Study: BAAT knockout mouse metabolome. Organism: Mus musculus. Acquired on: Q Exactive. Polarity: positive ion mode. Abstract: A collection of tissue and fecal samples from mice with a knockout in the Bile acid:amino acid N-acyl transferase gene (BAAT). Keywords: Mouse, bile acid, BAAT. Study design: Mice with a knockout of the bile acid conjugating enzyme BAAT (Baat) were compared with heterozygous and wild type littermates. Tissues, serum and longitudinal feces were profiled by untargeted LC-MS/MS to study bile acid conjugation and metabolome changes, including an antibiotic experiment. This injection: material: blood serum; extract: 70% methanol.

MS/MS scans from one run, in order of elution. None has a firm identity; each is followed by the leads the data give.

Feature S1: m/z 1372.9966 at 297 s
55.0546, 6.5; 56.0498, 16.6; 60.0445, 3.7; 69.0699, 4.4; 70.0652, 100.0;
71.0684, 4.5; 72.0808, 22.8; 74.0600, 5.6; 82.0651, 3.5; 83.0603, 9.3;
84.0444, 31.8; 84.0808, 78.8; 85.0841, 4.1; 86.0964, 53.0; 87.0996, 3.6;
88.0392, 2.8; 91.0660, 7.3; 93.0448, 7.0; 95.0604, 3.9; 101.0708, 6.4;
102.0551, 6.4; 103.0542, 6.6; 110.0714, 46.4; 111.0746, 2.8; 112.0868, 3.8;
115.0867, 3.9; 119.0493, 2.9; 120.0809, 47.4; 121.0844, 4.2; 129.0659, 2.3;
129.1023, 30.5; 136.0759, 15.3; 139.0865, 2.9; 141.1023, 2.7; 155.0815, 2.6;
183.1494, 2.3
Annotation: By mass alone: 136.0759 C8H10NO+, 129.1023 C6H13N2O+, 120.0809 C8H10N+, 110.0714 C5H8N3+, 103.0542 C8H7+, 102.0551 C4H8NO2+, 101.0708 C4H9N2O+, 93.0448 C5H5N2+, 86.0964 C5H12N+, 84.0808 C5H10N+, 84.0444 C4H6NO+, 83.0603 C4H7N2+, 74.0600 C3H8NO+, 72.0808 C4H10N+, 70.0652 C4H8N+, 56.0498 C3H6N+, 55.0546 C4H7+. Formula: undetermined. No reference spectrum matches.

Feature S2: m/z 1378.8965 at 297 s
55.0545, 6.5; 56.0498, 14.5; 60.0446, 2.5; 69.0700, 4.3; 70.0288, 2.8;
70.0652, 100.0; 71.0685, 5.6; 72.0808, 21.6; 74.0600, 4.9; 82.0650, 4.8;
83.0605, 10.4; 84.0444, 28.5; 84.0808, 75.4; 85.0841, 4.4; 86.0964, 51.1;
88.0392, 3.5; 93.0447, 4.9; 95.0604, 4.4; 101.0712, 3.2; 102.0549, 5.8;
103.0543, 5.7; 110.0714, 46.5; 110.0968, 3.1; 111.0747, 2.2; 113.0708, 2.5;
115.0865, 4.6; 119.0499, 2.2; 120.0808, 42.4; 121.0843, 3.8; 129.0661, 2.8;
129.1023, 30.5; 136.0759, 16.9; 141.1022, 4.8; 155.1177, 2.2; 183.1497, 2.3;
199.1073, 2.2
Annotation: By mass alone: 136.0759 C8H10NO+, 129.1023 C6H13N2O+, 120.0808 C8H10N+, 110.0714 C5H8N3+, 103.0543 C8H7+, 102.0549 C4H8NO2+, 86.0964 C5H12N+, 84.0808 C5H10N+, 84.0444 C4H6NO+, 83.0605 C4H7N2+, 72.0808 C4H10N+, 70.0652 C4H8N+, 56.0498 C3H6N+, 55.0545 C4H7+. Formula: undetermined. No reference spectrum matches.

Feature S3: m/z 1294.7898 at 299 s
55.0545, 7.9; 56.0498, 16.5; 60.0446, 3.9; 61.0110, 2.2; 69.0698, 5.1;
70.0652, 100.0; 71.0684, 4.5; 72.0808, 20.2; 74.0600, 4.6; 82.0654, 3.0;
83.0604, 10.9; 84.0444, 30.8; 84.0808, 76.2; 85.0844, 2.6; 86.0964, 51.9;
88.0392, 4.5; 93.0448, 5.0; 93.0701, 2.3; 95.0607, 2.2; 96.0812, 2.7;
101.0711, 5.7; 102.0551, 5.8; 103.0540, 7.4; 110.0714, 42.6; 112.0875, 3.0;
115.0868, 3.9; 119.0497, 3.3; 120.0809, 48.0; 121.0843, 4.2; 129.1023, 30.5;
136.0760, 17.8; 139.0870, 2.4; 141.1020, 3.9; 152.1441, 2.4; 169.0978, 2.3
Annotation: By mass alone: 136.0760 C8H10NO+, 129.1023 C6H13N2O+, 120.0809 C8H10N+, 110.0714 C5H8N3+, 103.0540 C8H7+, 102.0551 C4H8NO2+, 101.0711 C4H9N2O+, 86.0964 C5H12N+, 84.0808 C5H10N+, 84.0444 C4H6NO+, 83.0604 C4H7N2+, 72.0808 C4H10N+, 70.0652 C4H8N+, 69.0698 C5H9+, 56.0498 C3H6N+, 55.0545 C4H7+. Formula: undetermined. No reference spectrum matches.

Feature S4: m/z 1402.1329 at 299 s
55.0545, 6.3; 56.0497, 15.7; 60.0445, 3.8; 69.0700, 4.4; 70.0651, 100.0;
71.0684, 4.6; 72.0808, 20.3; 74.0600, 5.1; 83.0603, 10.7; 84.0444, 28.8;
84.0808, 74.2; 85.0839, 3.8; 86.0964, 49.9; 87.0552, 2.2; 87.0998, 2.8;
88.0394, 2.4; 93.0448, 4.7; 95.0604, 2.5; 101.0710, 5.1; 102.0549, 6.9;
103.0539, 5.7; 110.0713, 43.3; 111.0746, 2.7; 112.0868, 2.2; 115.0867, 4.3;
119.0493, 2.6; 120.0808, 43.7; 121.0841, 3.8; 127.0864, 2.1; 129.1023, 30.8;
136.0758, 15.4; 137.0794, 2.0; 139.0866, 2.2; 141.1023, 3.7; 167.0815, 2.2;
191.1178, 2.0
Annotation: By mass alone: 136.0758 C8H10NO+, 129.1023 C6H13N2O+, 120.0808 C8H10N+, 110.0713 C5H8N3+, 103.0539 C8H7+, 102.0549 C4H8NO2+, 101.0710 C4H9N2O+, 86.0964 C5H12N+, 84.0808 C5H10N+, 84.0444 C4H6NO+, 83.0603 C4H7N2+, 74.0600 C3H8NO+, 72.0808 C4H10N+, 70.0651 C4H8N+, 56.0497 C3H6N+, 55.0545 C4H7+. Formula: undetermined. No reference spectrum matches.

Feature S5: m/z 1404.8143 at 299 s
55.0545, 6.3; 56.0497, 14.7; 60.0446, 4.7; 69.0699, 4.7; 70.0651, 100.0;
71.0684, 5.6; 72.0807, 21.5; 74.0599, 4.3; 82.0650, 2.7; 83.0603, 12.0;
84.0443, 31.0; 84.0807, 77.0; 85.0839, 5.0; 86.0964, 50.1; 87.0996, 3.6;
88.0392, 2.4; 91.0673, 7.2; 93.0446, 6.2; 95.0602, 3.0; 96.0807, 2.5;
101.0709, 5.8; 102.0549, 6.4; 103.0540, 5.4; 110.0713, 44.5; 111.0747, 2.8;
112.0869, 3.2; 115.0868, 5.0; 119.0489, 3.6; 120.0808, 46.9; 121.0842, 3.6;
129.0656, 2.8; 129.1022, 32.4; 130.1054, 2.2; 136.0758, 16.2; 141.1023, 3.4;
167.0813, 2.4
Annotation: By mass alone: 136.0758 C8H10NO+, 129.1022 C6H13N2O+, 120.0808 C8H10N+, 110.0713 C5H8N3+, 103.0540 C8H7+, 102.0549 C4H8NO2+, 101.0709 C4H9N2O+, 93.0446 C5H5N2+, 86.0964 C5H12N+, 84.0807 C5H10N+, 84.0443 C4H6NO+, 83.0603 C4H7N2+, 72.0807 C4H10N+, 70.0651 C4H8N+, 56.0497 C3H6N+, 55.0545 C4H7+. Formula: undetermined. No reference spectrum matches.

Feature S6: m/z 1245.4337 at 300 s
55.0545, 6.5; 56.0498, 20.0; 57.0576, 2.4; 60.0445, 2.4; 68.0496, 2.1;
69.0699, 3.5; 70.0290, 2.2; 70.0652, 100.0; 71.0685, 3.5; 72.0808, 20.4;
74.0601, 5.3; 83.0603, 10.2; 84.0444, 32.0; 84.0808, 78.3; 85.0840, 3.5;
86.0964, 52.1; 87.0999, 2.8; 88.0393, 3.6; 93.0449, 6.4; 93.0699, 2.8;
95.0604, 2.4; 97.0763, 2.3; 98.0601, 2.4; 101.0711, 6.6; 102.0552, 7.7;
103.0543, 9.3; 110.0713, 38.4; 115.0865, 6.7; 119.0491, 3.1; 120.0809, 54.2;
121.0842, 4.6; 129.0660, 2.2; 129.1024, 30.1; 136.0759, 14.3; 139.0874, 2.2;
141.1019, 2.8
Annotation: By mass alone: 136.0759 C8H10NO+, 129.1024 C6H13N2O+, 120.0809 C8H10N+, 115.0865 C5H11N2O+, 110.0713 C5H8N3+, 103.0543 C8H7+, 102.0552 C4H8NO2+, 101.0711 C4H9N2O+, 93.0449 C5H5N2+, 86.0964 C5H12N+, 84.0808 C5H10N+, 84.0444 C4H6NO+, 83.0603 C4H7N2+, 74.0601 C3H8NO+, 72.0808 C4H10N+, 70.0652 C4H8N+, 56.0498 C3H6N+, 55.0545 C4H7+. Formula: undetermined. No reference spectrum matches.

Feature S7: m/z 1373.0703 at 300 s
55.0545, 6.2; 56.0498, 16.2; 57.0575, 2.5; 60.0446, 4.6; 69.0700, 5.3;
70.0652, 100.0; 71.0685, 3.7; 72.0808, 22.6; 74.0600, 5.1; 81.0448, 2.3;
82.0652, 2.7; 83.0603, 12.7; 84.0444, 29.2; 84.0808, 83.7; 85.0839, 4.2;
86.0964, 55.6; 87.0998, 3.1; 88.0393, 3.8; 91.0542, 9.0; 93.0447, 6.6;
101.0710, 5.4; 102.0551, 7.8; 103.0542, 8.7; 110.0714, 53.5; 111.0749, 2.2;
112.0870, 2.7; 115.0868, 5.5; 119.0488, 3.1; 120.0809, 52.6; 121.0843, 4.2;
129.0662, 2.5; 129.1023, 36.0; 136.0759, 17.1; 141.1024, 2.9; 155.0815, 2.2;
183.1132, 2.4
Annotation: By mass alone: 136.0759 C8H10NO+, 129.1023 C6H13N2O+, 120.0809 C8H10N+, 115.0868 C5H11N2O+, 110.0714 C5H8N3+, 103.0542 C8H7+, 102.0551 C4H8NO2+, 101.0710 C4H9N2O+, 93.0447 C5H5N2+, 91.0542 C7H7+, 86.0964 C5H12N+, 84.0808 C5H10N+, 84.0444 C4H6NO+, 83.0603 C4H7N2+, 74.0600 C3H8NO+, 72.0808 C4H10N+, 70.0652 C4H8N+, 69.0700 C5H9+, 56.0498 C3H6N+, 55.0545 C4H7+. Formula: undetermined. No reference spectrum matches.

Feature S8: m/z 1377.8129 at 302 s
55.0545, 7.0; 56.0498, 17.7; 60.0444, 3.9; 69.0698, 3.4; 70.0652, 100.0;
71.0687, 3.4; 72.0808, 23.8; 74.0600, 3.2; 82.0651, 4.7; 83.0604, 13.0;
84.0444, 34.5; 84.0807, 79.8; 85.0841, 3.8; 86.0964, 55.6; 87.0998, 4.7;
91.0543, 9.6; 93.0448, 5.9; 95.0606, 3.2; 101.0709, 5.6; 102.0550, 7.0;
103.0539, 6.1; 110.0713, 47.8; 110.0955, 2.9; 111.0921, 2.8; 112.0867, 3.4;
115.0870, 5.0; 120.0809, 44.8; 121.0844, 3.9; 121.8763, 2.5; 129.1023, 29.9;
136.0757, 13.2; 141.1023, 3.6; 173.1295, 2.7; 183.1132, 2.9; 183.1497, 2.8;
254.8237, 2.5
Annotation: By mass alone: 136.0757 C8H10NO+, 129.1023 C6H13N2O+, 120.0809 C8H10N+, 115.0870 C5H11N2O+, 110.0713 C5H8N3+, 103.0539 C8H7+, 102.0550 C4H8NO2+, 101.0709 C4H9N2O+, 93.0448 C5H5N2+, 91.0543 C7H7+, 86.0964 C5H12N+, 84.0807 C5H10N+, 84.0444 C4H6NO+, 83.0604 C4H7N2+, 72.0808 C4H10N+, 70.0652 C4H8N+, 56.0498 C3H6N+, 55.0545 C4H7+. Formula: undetermined. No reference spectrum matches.

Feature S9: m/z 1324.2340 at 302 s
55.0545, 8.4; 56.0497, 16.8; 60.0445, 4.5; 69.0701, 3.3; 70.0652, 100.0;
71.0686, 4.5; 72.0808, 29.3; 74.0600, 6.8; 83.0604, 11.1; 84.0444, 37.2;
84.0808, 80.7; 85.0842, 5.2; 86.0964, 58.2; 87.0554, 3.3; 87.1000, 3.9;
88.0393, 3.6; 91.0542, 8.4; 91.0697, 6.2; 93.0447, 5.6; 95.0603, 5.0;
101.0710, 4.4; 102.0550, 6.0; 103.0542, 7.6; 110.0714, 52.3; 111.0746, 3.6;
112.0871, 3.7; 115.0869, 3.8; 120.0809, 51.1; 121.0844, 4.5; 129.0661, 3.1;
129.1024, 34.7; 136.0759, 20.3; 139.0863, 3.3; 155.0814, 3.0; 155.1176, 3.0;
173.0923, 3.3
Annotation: By mass alone: 136.0759 C8H10NO+, 129.1024 C6H13N2O+, 120.0809 C8H10N+, 110.0714 C5H8N3+, 103.0542 C8H7+, 102.0550 C4H8NO2+, 95.0603 C5H7N2+, 93.0447 C5H5N2+, 91.0542 C7H7+, 86.0964 C5H12N+, 84.0808 C5H10N+, 84.0444 C4H6NO+, 83.0604 C4H7N2+, 74.0600 C3H8NO+, 72.0808 C4H10N+, 70.0652 C4H8N+, 56.0497 C3H6N+, 55.0545 C4H7+. Formula: undetermined. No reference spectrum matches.

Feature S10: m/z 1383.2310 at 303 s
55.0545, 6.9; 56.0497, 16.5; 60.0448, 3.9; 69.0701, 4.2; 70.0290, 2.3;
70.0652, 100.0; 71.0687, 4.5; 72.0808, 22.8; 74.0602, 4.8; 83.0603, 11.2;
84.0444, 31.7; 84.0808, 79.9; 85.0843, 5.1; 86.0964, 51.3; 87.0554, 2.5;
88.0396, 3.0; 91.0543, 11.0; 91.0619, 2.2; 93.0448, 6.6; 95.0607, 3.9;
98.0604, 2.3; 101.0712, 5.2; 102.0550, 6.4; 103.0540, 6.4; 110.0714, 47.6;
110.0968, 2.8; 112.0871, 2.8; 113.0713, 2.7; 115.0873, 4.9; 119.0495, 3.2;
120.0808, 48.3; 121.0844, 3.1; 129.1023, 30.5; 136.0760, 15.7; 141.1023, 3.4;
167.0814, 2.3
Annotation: By mass alone: 136.0760 C8H10NO+, 129.1023 C6H13N2O+, 120.0808 C8H10N+, 110.0714 C5H8N3+, 103.0540 C8H7+, 102.0550 C4H8NO2+, 101.0712 C4H9N2O+, 93.0448 C5H5N2+, 91.0543 C7H7+, 86.0964 C5H12N+, 84.0808 C5H10N+, 84.0444 C4H6NO+, 83.0603 C4H7N2+, 72.0808 C4H10N+, 70.0652 C4H8N+, 56.0497 C3H6N+, 55.0545 C4H7+. Formula: undetermined. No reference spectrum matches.

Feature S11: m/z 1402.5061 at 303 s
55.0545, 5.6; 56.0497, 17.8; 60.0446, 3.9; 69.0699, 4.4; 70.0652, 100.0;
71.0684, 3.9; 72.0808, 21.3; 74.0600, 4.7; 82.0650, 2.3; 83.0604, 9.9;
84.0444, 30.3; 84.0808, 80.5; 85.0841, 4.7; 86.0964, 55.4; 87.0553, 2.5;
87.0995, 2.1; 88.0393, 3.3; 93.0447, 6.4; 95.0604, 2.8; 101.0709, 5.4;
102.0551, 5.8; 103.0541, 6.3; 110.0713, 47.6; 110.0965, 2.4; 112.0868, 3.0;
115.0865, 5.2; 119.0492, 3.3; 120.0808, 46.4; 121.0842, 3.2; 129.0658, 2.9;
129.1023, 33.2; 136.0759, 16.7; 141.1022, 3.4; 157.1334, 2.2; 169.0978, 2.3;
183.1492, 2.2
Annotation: By mass alone: 136.0759 C8H10NO+, 129.1023 C6H13N2O+, 120.0808 C8H10N+, 115.0865 C5H11N2O+, 110.0713 C5H8N3+, 103.0541 C8H7+, 102.0551 C4H8NO2+, 101.0709 C4H9N2O+, 93.0447 C5H5N2+, 86.0964 C5H12N+, 84.0808 C5H10N+, 84.0444 C4H6NO+, 83.0604 C4H7N2+, 72.0808 C4H10N+, 70.0652 C4H8N+, 56.0497 C3H6N+, 55.0545 C4H7+. Formula: undetermined. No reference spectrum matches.

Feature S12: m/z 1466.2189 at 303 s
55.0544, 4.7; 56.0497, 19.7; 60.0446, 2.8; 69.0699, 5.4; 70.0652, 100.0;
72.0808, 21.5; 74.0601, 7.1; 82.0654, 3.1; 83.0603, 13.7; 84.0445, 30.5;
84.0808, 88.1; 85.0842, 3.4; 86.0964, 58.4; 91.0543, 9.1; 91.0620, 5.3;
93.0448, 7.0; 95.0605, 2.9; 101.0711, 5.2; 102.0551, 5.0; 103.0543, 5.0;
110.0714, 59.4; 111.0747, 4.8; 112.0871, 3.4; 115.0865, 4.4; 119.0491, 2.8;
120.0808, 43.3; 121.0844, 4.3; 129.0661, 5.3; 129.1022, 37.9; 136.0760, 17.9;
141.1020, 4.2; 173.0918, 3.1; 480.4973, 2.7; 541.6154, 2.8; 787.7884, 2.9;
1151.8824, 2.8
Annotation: By mass alone: 136.0760 C8H10NO+, 129.1022 C6H13N2O+, 129.0661 C5H9N2O2+, 120.0808 C8H10N+, 110.0714 C5H8N3+, 103.0543 C8H7+, 102.0551 C4H8NO2+, 101.0711 C4H9N2O+, 93.0448 C5H5N2+, 91.0543 C7H7+, 86.0964 C5H12N+, 84.0808 C5H10N+, 84.0445 C4H6NO+, 83.0603 C4H7N2+, 74.0601 C3H8NO+, 72.0808 C4H10N+, 70.0652 C4H8N+, 69.0699 C5H9+, 56.0497 C3H6N+. Formula: undetermined. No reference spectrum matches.

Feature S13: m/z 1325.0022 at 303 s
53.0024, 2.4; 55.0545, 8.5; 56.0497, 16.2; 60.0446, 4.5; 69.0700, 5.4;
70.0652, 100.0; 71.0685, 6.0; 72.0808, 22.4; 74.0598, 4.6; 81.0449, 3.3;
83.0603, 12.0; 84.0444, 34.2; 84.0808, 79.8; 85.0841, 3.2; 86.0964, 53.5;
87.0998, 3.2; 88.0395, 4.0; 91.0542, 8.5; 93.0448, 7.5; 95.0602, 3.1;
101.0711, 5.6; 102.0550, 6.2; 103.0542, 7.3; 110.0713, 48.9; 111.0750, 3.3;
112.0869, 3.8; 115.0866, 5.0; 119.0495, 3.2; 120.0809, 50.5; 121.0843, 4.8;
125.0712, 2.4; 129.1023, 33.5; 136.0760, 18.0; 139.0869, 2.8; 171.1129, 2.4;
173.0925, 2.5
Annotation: By mass alone: 136.0760 C8H10NO+, 129.1023 C6H13N2O+, 120.0809 C8H10N+, 115.0866 C5H11N2O+, 110.0713 C5H8N3+, 103.0542 C8H7+, 102.0550 C4H8NO2+, 101.0711 C4H9N2O+, 93.0448 C5H5N2+, 91.0542 C7H7+, 86.0964 C5H12N+, 84.0808 C5H10N+, 84.0444 C4H6NO+, 83.0603 C4H7N2+, 72.0808 C4H10N+, 70.0652 C4H8N+, 69.0700 C5H9+, 56.0497 C3H6N+, 55.0545 C4H7+. Formula: undetermined. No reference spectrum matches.

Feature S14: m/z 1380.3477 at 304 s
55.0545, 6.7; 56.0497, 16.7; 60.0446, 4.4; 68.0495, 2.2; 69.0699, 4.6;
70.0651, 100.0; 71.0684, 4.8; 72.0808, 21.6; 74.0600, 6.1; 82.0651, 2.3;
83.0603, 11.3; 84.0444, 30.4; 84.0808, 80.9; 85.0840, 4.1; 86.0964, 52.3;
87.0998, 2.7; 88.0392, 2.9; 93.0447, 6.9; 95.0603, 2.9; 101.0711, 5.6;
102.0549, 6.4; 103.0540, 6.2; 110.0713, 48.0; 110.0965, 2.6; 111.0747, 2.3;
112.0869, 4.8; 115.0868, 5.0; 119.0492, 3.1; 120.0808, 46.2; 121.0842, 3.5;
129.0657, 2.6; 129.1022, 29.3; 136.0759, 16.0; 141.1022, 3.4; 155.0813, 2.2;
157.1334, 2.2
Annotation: By mass alone: 136.0759 C8H10NO+, 129.1022 C6H13N2O+, 120.0808 C8H10N+, 115.0868 C5H11N2O+, 110.0713 C5H8N3+, 103.0540 C8H7+, 102.0549 C4H8NO2+, 101.0711 C4H9N2O+, 93.0447 C5H5N2+, 86.0964 C5H12N+, 84.0808 C5H10N+, 84.0444 C4H6NO+, 83.0603 C4H7N2+, 74.0600 C3H8NO+, 72.0808 C4H10N+, 70.0651 C4H8N+, 56.0497 C3H6N+, 55.0545 C4H7+. Formula: undetermined. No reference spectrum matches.

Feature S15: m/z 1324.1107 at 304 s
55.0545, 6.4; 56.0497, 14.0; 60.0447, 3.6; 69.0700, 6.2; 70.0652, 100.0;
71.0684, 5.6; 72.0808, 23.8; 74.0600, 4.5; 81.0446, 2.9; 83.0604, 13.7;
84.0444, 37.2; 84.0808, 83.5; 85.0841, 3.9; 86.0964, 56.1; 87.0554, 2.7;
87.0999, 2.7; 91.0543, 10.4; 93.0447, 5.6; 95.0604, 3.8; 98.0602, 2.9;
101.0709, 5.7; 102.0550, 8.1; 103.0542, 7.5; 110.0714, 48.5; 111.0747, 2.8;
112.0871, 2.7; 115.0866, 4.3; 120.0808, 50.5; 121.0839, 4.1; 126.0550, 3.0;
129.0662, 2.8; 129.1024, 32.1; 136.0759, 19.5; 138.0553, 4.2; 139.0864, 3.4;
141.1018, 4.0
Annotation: By mass alone: 136.0759 C8H10NO+, 129.1024 C6H13N2O+, 120.0808 C8H10N+, 110.0714 C5H8N3+, 103.0542 C8H7+, 102.0550 C4H8NO2+, 101.0709 C4H9N2O+, 93.0447 C5H5N2+, 91.0543 C7H7+, 86.0964 C5H12N+, 84.0808 C5H10N+, 84.0444 C4H6NO+, 83.0604 C4H7N2+, 72.0808 C4H10N+, 70.0652 C4H8N+, 69.0700 C5H9+, 56.0497 C3H6N+, 55.0545 C4H7+. Formula: undetermined. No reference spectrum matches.

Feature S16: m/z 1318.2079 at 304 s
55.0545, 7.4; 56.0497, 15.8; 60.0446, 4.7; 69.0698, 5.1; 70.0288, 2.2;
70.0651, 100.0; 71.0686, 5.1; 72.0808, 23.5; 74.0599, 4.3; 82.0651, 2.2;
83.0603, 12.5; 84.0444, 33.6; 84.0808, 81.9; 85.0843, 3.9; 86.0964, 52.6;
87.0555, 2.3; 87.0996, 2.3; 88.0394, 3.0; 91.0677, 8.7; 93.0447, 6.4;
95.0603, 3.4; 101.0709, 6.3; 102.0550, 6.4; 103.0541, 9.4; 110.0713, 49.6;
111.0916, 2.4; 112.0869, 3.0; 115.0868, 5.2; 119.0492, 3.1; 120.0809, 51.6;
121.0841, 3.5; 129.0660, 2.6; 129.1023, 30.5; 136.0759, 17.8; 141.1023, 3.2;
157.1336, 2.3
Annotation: By mass alone: 136.0759 C8H10NO+, 129.1023 C6H13N2O+, 120.0809 C8H10N+, 115.0868 C5H11N2O+, 110.0713 C5H8N3+, 103.0541 C8H7+, 102.0550 C4H8NO2+, 101.0709 C4H9N2O+, 93.0447 C5H5N2+, 86.0964 C5H12N+, 84.0808 C5H10N+, 84.0444 C4H6NO+, 83.0603 C4H7N2+, 72.0808 C4H10N+, 70.0651 C4H8N+, 69.0698 C5H9+, 56.0497 C3H6N+, 55.0545 C4H7+. Formula: undetermined. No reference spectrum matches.
